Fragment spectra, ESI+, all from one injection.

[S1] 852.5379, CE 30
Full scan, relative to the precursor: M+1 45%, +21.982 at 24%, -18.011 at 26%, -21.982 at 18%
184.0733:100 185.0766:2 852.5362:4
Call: Best ion formula, uncertain: C46H79NO11P+. Retention 4.0 min.
Fragment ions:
  m/z 852.5362 C46H79NO11P+ (precursor)
  m/z 184.0733 C5H15NO4P+

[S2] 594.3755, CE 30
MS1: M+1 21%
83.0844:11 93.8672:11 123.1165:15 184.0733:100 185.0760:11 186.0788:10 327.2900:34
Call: A weak lead: PS O-23:1, C29H56NO9P, [M+H]+. This scan alone may not settle the call. Retention 4.0 min.
Fragment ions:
  m/z 184.0733 C5H15NO4P+
  m/z 123.1165 C9H15+
  m/z 83.0844 C6H11+

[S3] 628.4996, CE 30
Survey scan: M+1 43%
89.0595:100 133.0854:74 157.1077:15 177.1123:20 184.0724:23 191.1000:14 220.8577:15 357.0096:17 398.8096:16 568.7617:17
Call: [M+NH4]+ of C32H66O10; a weak lead is CCCCCCCCCCCCCCOCCOCCOCCOCCOCCOCCOCCOCCOCCO or something close to it. Likely class: Organooxygen compounds. Retention 4.0 min.
Fragment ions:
  m/z 184.0724 C9H12O4+•
  m/z 177.1123 C8H17O4+
  m/z 133.0854 C6H13O3+
  m/z 89.0595 C4H9O2+
Possible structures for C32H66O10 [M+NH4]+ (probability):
  CCCCCCCCCCCCCCOCCOCCOCCOCCOCCOCCOCCOCCOCCO 0.61
  none of these 0.39

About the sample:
Organism: Caenorhabditis elegans
Instrument: Thermo Orbitrap ID-X Tribrid
Study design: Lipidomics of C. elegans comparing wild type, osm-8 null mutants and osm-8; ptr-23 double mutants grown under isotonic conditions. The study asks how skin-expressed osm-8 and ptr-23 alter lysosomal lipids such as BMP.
Method: positive mode lipidomics, C18
Time: day 1 adult
Medium: NGM plates with OP50, 51 mM NaCl
Material: whole worms (day 1 adults)
Genotype: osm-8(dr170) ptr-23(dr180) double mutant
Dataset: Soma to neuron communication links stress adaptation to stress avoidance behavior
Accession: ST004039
